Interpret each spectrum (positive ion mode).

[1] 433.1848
DOMINANT (above 33% of base peak): m/z 433.188 [C23H29O8+ (precursor)]
INTERMEDIATE (8-33%): m/z 415.169 / 401.156 / 369.170 [C22H25O5+ loss of CH2O2 + H2O] / 355.153 / 173.096 [C12H13O+] / 157.101 [C12H13+] / 145.101 [C11H13+] / 109.065 [C7H9O+] / 95.049 [C6H7O+] / 93.070 [C7H9+]
MINOR (below 8%): m/z 415.224 / 387.175 / 211.113 / 165.091 [C10H13O2+] / 159.081 [C11H11O+] / 119.086 [C9H11+] / 107.086 [C8H11+]
-> Ion C23H29O8+, likely [M+H]+ of C23H28O8; structure open. This scan alone may not settle the call. Confidence 0.76. Observed at 430 s.

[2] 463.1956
DOMINANT (above 33% of base peak): m/z 463.195 [C24H31O9+ (precursor)]
INTERMEDIATE (8-33%): m/z 445.177 / 431.173 / 367.155 [C22H23O5+ loss of C2H8O4] / 177.091 [C11H13O2+] / 173.096 [C12H13O+] / 159.117 [C12H15+] / 147.080 [C10H11O+] / 145.101 [C11H13+] / 135.080 [C9H11O+] / 133.101 [C10H13+] / 123.081 [C8H11O+] / 121.065 [C8H9O+] / 119.086 [C9H11+] / 109.065 [C7H9O+] / 107.086 [C8H11+] / 95.049 [C6H7O+] / 93.070 [C7H9+]
-> Ion formula probably C24H31O9+. This scan alone may not settle the call. Confidence 0.90. Observed at 430 s.

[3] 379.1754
DOMINANT (above 33% of base peak): m/z 379.175 [C20H27O7+ (precursor)] / 361.165 [C20H25O6+ loss of H2O] / 301.144 [C18H21O4+ loss of C2H6O3] / 287.086
INTERMEDIATE (8-33%): m/z 347.109 / 333.170 [C19H25O5+ loss of CH2O2] / 329.139 [C19H21O5+ loss of CH6O2] / 319.155 [C18H23O5+ loss of C2H4O2] / 315.159 [C19H23O4+ loss of CH2O2 + H2O] / 283.133 [C18H19O3+ loss of C2H8O4] / 273.149 [C17H21O3+] / 259.134 [C16H19O3+] / 255.138 [C17H19O2+] / 241.123 [C16H17O2+] / 227.107 [C15H15O2+] / 213.128 [C15H17O+] / 199.112 [C14H15O+] / 157.101 [C12H13+]
-> Ion C20H27O7+, likely [M+H]+ of C20H26O7; structure open. Confidence 0.90. Observed at 431 s.

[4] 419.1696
DOMINANT (above 33% of base peak): m/z 419.168 [C22H27O8+ (precursor)]
INTERMEDIATE (8-33%): m/z 401.202 / 401.158 / 355.191 / 281.154 [C19H21O2+] / 119.086 [C9H11+] / 107.086 [C8H11+] / 95.049 [C6H7O+]
MINOR (below 8%): m/z 387.140 / 383.187 / 341.176 [C21H25O4+ loss of CH2O4] / 323.165 [C21H23O3+ loss of CH4O5] / 295.170 [C20H23O2+] / 253.122 [C17H17O2+] / 173.096 [C12H13O+] / 145.101 [C11H13+] / 133.101 [C10H13+] / 105.070 [C8H9+]
-> Composition C22H27O8+; not identified further. This scan alone may not settle the call. Confidence 0.91. Observed at 432 s.

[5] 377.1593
DOMINANT (above 33% of base peak): m/z 377.158 [C20H25O7+ (precursor)]
INTERMEDIATE (8-33%): m/z 359.186 / 359.149 [C20H23O6+ loss of H2O] / 341.175 / 317.139 [C18H21O5+ loss of C2H4O2] / 313.180 / 313.144 [C19H21O4+ loss of CH2O2 + H2O] / 299.165 [C19H23O3+ loss of CH2O4] / 299.128 [C18H19O4+ loss of C2H6O3] / 285.149 [C18H21O3+ loss of C2H4O4] / 281.154 [C19H21O2+ loss of CH4O5] / 271.134 [C17H19O3+] / 257.118 [C16H17O3+] / 243.138 [C16H19O2+] / 229.123 [C15H17O2+] / 211.112 [C15H15O+] / 183.117 [C14H15+] / 161.097 [C11H13O+]
-> Composition C20H25O7+; not identified further. Confidence 1.00. Observed at 433 s.

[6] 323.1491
DOMINANT (above 33% of base peak): m/z 323.148 [C17H23O6+ (precursor)] / 305.175 / 245.118 [C15H17O3+ loss of C2H6O3] / 217.123 [C14H17O2+]
INTERMEDIATE (8-33%): m/z 305.139 [C17H21O5+ loss of H2O] / 291.123 [C16H19O5+ loss of CH4O] / 287.166 / 277.144 [C16H21O4+ loss of CH2O2] / 263.128 [C15H19O4+ loss of C2H4O2] / 259.133 [C16H19O3+ loss of CH2O2 + H2O] / 231.138 [C15H19O2+ loss of C2H4O4] / 231.102 [C14H15O3+ loss of C3H8O3] / 203.107 [C13H15O2+] / 199.112 [C14H15O+] / 175.112 [C12H15O+] / 171.117 [C13H15+] / 157.101 [C12H13+] / 119.086 [C9H11+]
-> Ion C17H23O6+, likely [M+H]+ of C17H22O6; structure open. Confidence 0.91. Observed at 433 s.

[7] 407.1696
DOMINANT (above 33% of base peak): m/z 407.168 [C21H27O8+ (precursor)]
INTERMEDIATE (8-33%): m/z 389.201 / 389.153 / 375.140 / 371.186 / 361.165 [C20H25O6+ loss of CH2O2] / 343.188 / 343.154 [C20H23O5+ loss of CH2O2 + H2O] / 329.176 [C20H25O4+ loss of CH2O4] / 329.139 [C19H21O5+ loss of C2H6O3] / 311.165 [C20H23O3+ loss of CH4O5] / 311.128 [C19H19O4+ loss of C2H8O4] / 301.144 [C18H21O4+] / 283.133 [C18H19O3+] / 241.123 [C16H17O2+] / 227.108 [C15H15O2+] / 171.117 [C13H15+] / 161.096 [C11H13O+]
-> Ion C21H27O8+, likely [M+H]+ of C21H26O8; structure open. Confidence 0.85. Observed at 434 s.

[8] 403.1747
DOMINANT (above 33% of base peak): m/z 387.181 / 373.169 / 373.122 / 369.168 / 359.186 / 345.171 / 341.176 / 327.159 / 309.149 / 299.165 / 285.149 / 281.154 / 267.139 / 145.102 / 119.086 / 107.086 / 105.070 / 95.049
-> Likely metal adduct ion. Confidence 0.51. Observed at 435 s.

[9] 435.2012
DOMINANT (above 33% of base peak): m/z 435.205 [C23H31O8+ (precursor)]
INTERMEDIATE (8-33%): m/z 417.194 / 403.182 / 399.180 [C23H27O6+ loss of 2 H2O] / 357.170 [C21H25O5+ loss of C2H6O3] / 339.159 [C21H23O4+ loss of C2H8O4] / 325.181 [C21H25O3+] / 311.164 [C20H23O3+] / 229.122 [C15H17O2+] / 177.091 [C11H13O2+] / 173.096 [C12H13O+] / 171.117 [C13H15+] / 161.096 [C11H13O+] / 159.081 [C11H11O+] / 135.080 [C9H11O+] / 119.086 [C9H11+] / 109.065 [C7H9O+] / 107.086 [C8H11+]
-> Ion C23H31O8+, likely [M+H]+ of C23H30O8; structure open. Confidence 0.82. Observed at 436 s.

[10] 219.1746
DOMINANT (above 33% of base peak): m/z 219.175 [C15H23O+ (precursor)]
INTERMEDIATE (8-33%): m/z 203.143 [C14H19O+ loss of CH4] / 173.133 [C13H17+ loss of C2H6O] / 159.117 [C12H15+ loss of C3H8O] / 159.044
MINOR (below 8%): m/z 201.128 / 201.091 / 191.107 / 177.091 / 173.097 / 159.081 / 145.101 [C11H13+ loss of C4H10O] / 133.101 [C10H13+ loss of C5H10O] / 131.086 [C10H11+ loss of C5H12O] / 131.049 / 121.102 [C9H13+ loss of C6H10O] / 119.086 [C9H11+] / 100.076
-> Composition C15H23O+; not identified further. Confidence 0.97. Observed at 442 s.

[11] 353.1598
DOMINANT (above 33% of base peak): m/z 353.159 [C18H25O7+ (precursor)]
INTERMEDIATE (8-33%): m/z 335.187 / 335.150 [C18H23O6+ loss of H2O] / 303.124 [C17H19O5+ loss of CH6O2] / 293.140 / 275.129 [C16H19O4+ loss of C2H6O3] / 261.111 / 243.138 [C16H19O2+] / 233.117 [C14H17O3+] / 229.123 [C15H17O2+] / 215.107 [C14H15O2+] / 201.091 [C13H13O2+] / 191.107 [C12H15O2+] / 187.112 [C13H15O+] / 173.096 [C12H13O+] / 159.117 [C12H15+] / 145.101 [C11H13+] / 119.086 [C9H11+]
-> Ion C18H25O7+, likely [M+H]+ of C18H24O7; structure open. Confidence 0.86. Observed at 445 s.

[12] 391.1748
DOMINANT (above 33% of base peak): m/z 391.173 [C21H27O7+ (precursor)] / 149.024 [C8H5O3+]
INTERMEDIATE (8-33%): m/z 373.202 / 373.164 / 359.150 [C20H23O6+ loss of CH4O] / 355.193 / 345.170 [C20H25O5+ loss of CH2O2] / 331.155 [C19H23O5+ loss of C2H4O2] / 327.159 [C20H23O4+ loss of CH2O2 + H2O] / 313.144 [C19H21O4+ loss of C2H6O3] / 295.134 [C19H19O3+ loss of C2H8O4] / 285.149 [C18H21O3+] / 267.139 [C18H19O2+] / 225.128 [C16H17O+] / 211.149 [C16H19+] / 167.035 [C8H7O4+] / 157.101 [C12H13+] / 107.086 [C8H11+]
-> Ion C21H27O7+, likely [M+H]+ of C21H26O7; structure open. Confidence 0.78. Observed at 447 s.

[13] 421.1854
DOMINANT (above 33% of base peak): m/z 421.185 [C22H29O8+ (precursor)]
INTERMEDIATE (8-33%): m/z 403.170 / 389.158 / 375.180 [C21H27O6+ loss of CH2O2] / 357.169 [C21H25O5+ loss of CH2O2 + H2O] / 343.154 [C20H23O5+ loss of C2H6O3] / 325.144 [C20H21O4+ loss of C2H8O4] / 311.165 [C20H23O3+] / 297.149 [C19H21O3+] / 283.133 [C18H19O3+] / 187.112 [C13H15O+] / 145.101 [C11H13+] / 135.081 [C9H11O+] / 123.081 [C8H11O+] / 121.101 [C9H13+] / 119.086 [C9H11+] / 109.065 [C7H9O+] / 107.086 [C8H11+]
-> Ion C22H29O8+, likely [M+H]+ of C22H28O8; structure open. This scan alone may not settle the call. Confidence 0.77. Observed at 448 s.

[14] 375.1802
DOMINANT (above 33% of base peak): m/z 375.180 [C21H27O6+ (precursor)]
INTERMEDIATE (8-33%): m/z 357.170 [C21H25O5+ loss of H2O] / 343.155 [C20H23O5+ loss of CH4O] / 329.175 [C20H25O4+ loss of CH2O2] / 315.160 [C19H23O4+ loss of C2H4O2] / 311.164 [C20H23O3+ loss of CH2O2 + H2O] / 297.149 [C19H21O3+ loss of C2H6O3] / 283.169 [C19H23O2+ loss of C2H4O4] / 283.133 [C18H19O3+ loss of C3H8O3] / 269.154 [C18H21O2+] / 255.138 [C17H19O2+] / 237.129 / 171.117 [C13H15+] / 160.076 / 145.101 [C11H13+] / 119.086 [C9H11+] / 107.086 [C8H11+] / 105.070 [C8H9+]
-> Composition C21H27O6+; not identified further. Confidence 1.00. Observed at 459 s.

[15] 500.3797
DOMINANT (above 33% of base peak): m/z 175.133 [C9H19O3+] / 117.091 [C6H13O2+]
INTERMEDIATE (8-33%): m/z 233.175 [C12H25O4+] / 115.076 [C6H11O2+]
MINOR (below 8%): m/z 483.353 [C24H51O9+ loss of NH3] / 451.196 / 447.347 / 433.185 / 387.181 / 373.164 / 251.185 / 161.096 / 137.096 / 135.081 / 133.101 / 107.086 [C8H11+] / 101.096 [C6H13O+] / 99.081 [C6H11O+]
-> [M+NH4]+ of C24H50O9, probably PPG (8), CC(O)COC(C)COC(C)COC(C)COC(C)COC(C)COC(C)COC(C)CO. Likely class: Organooxygen compounds. Confidence 0.74. Observed at 464 s.
Candidates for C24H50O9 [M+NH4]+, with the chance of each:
  PPG (8), CC(O)COC(C)COC(C)COC(C)COC(C)COC(C)COC(C)COC(C)CO 74%
  OCCCOCCCOCCCOCCCOCCCOCCCOCCCOCCCO 5%
  CC(O)COC(C)COC(C)COC(C)COCC(C)OCC(C)OCC(C)OCC(C)O 4%
  not listed 17%

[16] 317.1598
DOMINANT (above 33% of base peak): m/z 243.123 [C12H19O5+ loss of C3H6O2] / 187.060 [C8H11O5+] / 159.066 [C7H11O4+] / 141.055 [C7H9O3+]
INTERMEDIATE (8-33%): m/z 299.164 / 285.132 / 271.172 / 257.137 / 239.124 / 225.112 [C12H17O4+ loss of C3H8O3] / 197.133 / 197.117 [C11H17O3+] / 155.071 [C8H11O3+] / 137.060 [C8H9O2+] / 123.044 [C7H7O2+] / 109.101 [C8H13+] / 99.044 [C5H7O2+] / 97.065 [C6H9O+]
-> Ion C15H25O7+, likely [M+H]+ of C15H24O7; structure open. Confidence 0.89. Observed at 465 s.

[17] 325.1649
DOMINANT (above 33% of base peak): m/z 307.155 [C17H23O5+ loss of H2O] / 293.138 [C16H21O5+ loss of CH4O] / 275.128 [C16H19O4+ loss of CH6O2] / 266.154 / 261.149 [C16H21O3+ loss of CH2O2 + H2O] / 247.133 [C15H19O3+ loss of C2H6O3] / 233.117 [C14H17O3+ loss of C3H8O3] / 229.122 [C15H17O2+ loss of C2H8O4] / 219.138 [C14H19O2+] / 215.107 [C14H15O2+] / 205.122 [C13H17O2+] / 189.140 / 187.112 [C13H15O+] / 173.096 [C12H13O+] / 159.117 [C12H15+] / 145.101 [C11H13+] / 137.060 [C8H9O2+] / 119.086 [C9H11+]
-> Ion C17H25O6+, likely [M+H]+ of C17H24O6; structure open. Confidence 0.87. Observed at 467 s.

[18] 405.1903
DOMINANT (above 33% of base peak): m/z 405.190 [C22H29O7+ (precursor)]
INTERMEDIATE (8-33%): m/z 387.177 / 345.170 [C20H25O5+ loss of C2H4O2] / 327.160 [C20H23O4+ loss of C2H6O3] / 313.144 [C19H21O4+ loss of C3H8O3] / 299.165 [C19H23O3+] / 157.101 [C12H13+] / 119.086 [C9H11+]
MINOR (below 8%): m/z 373.167 / 359.185 [C21H27O5+ loss of CH2O2] / 341.176 [C21H25O4+ loss of CH2O2 + H2O] / 309.149 [C20H21O3+ loss of C2H8O4] / 267.138 [C18H19O2+] / 239.143 [C17H19O+] / 225.128 [C16H17O+] / 133.102 [C10H13+] / 107.086 [C8H11+] / 81.070 [C6H9+]
-> Ion formula probably C22H29O7+. Confidence 0.54. Observed at 469 s.

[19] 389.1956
DOMINANT (above 33% of base peak): m/z 389.196 [C22H29O6+ (precursor)]
INTERMEDIATE (8-33%): m/z 371.188 / 353.176 [C22H25O4+ loss of 2 H2O] / 343.190 [C21H27O4+ loss of CH2O2] / 329.178 / 325.180 [C21H25O3+ loss of CH2O2 + H2O] / 311.165 [C20H23O3+ loss of C2H6O3] / 297.185 [C20H25O2+ loss of C2H4O4] / 283.166 / 283.133 [C18H19O3+] / 187.113 [C13H15O+] / 173.096 [C12H13O+] / 157.102 [C12H13+] / 145.101 [C11H13+] / 121.101 [C9H13+] / 107.086 [C8H11+] / 95.049 [C6H7O+] / 93.070 [C7H9+]
-> Composition C22H29O6+; not identified further. Confidence 1.00. Observed at 474 s.

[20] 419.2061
DOMINANT (above 33% of base peak): m/z 419.208 [C23H31O7+ (precursor)]
INTERMEDIATE (8-33%): m/z 401.199 / 355.191 [C22H27O4+ loss of CH2O2 + H2O] / 341.176 [C21H25O4+ loss of C2H6O3] / 295.170 [C20H23O2+] / 225.167 / 215.106 [C14H15O2+] / 171.117 [C13H15+] / 161.096 [C11H13O+] / 159.081 [C11H11O+] / 157.102 [C12H13+] / 135.080 [C9H11O+] / 133.101 [C10H13+] / 121.101 [C9H13+] / 119.086 [C9H11+] / 107.086 [C8H11+] / 105.070 [C8H9+] / 95.049 [C6H7O+]
-> Ion formula probably C23H31O7+. Confidence 0.57. Observed at 476 s.

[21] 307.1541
DOMINANT (above 33% of base peak): m/z 307.153 [C17H23O5+ (precursor)] / 289.180 / 289.144 [C17H21O4+ loss of H2O] / 275.128 [C16H19O4+ loss of CH4O] / 247.133 [C15H19O3+ loss of C2H4O2] / 229.123 [C15H17O2+ loss of C2H6O3] / 201.128 [C14H17O+] / 187.112 [C13H15O+] / 159.117 [C12H15+]
INTERMEDIATE (8-33%): m/z 261.149 [C16H21O3+ loss of CH2O2] / 215.107 [C14H15O2+ loss of C3H8O3] / 205.123 [C13H17O2+] / 201.091 [C13H13O2+] / 173.133 [C13H17+] / 173.096 [C12H13O+] / 145.101 [C11H13+] / 119.086 [C9H11+] / 107.086 [C8H11+]
-> Composition C17H23O5+; not identified further. Confidence 1.00. Observed at 477 s.

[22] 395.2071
DOMINANT (above 33% of base peak): m/z 377.201 / 363.142 / 317.173 / 303.159 / 299.163 / 285.147 / 285.110 / 271.170 [C18H23O2+] / 257.153 / 257.117 / 229.122 [C15H17O2+] / 215.107 [C14H15O2+] / 201.128 [C14H17O+] / 157.101 [C12H13+] / 123.081 [C8H11O+] / 119.086 [C9H11+] / 105.070 [C8H9+] / 95.086 [C7H11+]
-> Ion formula probably C21H31O7+. Confidence 0.78. Observed at 480 s.

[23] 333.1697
DOMINANT (above 33% of base peak): m/z 333.169 [C19H25O5+ (precursor)] / 315.159 [C19H23O4+ loss of H2O] / 301.181 / 287.165 [C18H23O3+ loss of CH2O2] / 283.170
INTERMEDIATE (8-33%): m/z 315.196 / 301.144 [C18H21O4+ loss of CH4O] / 273.149 [C17H21O3+ loss of C2H4O2] / 269.154 [C18H21O2+ loss of CH2O2 + H2O] / 255.138 [C17H19O2+ loss of C2H6O3] / 227.143 [C16H19O+] / 213.128 [C15H17O+] / 199.112 [C14H15O+] / 171.117 [C13H15+] / 159.117 [C12H15+] / 157.101 [C12H13+] / 145.101 [C11H13+] / 107.086 [C8H11+]
-> Composition C19H25O5+; not identified further. Confidence 1.00. Observed at 481 s.

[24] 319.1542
DOMINANT (above 33% of base peak): m/z 319.153 [C18H23O5+ (precursor)] / 301.180
INTERMEDIATE (8-33%): m/z 301.144 [C18H21O4+ loss of H2O] / 287.129 [C17H19O4+ loss of CH4O] / 283.170 / 273.185 / 273.149 [C17H21O3+ loss of CH2O2] / 259.133 [C16H19O3+ loss of C2H4O2] / 241.123 [C16H17O2+ loss of C2H6O3] / 231.138 [C15H19O2+ loss of C3H4O3] / 227.143 [C16H19O+ loss of C2H4O4] / 213.128 [C15H17O+] / 199.112 [C14H15O+] / 185.133 [C14H17+] / 171.117 [C13H15+] / 159.117 [C12H15+] / 157.102 [C12H13+] / 119.086 [C9H11+]
-> Composition C18H23O5+; not identified further. Confidence 1.00. Observed at 483 s.

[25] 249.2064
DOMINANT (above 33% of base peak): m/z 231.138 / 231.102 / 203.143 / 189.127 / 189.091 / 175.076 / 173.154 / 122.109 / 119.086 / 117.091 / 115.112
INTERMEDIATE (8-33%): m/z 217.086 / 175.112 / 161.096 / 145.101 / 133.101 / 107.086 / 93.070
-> Ion C13H29O4+, likely [M+H]+ of C13H28O4; structure open. Observed at 485 s.

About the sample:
Source given for the study: environmental samples
MS platform: Q Exactive
Study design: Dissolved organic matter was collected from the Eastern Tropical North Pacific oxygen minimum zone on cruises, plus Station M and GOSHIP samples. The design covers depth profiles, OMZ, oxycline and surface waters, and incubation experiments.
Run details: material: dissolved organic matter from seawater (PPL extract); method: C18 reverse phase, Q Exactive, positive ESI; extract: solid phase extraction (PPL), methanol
Study: Lab ETNP 2017 and 2018
MassIVE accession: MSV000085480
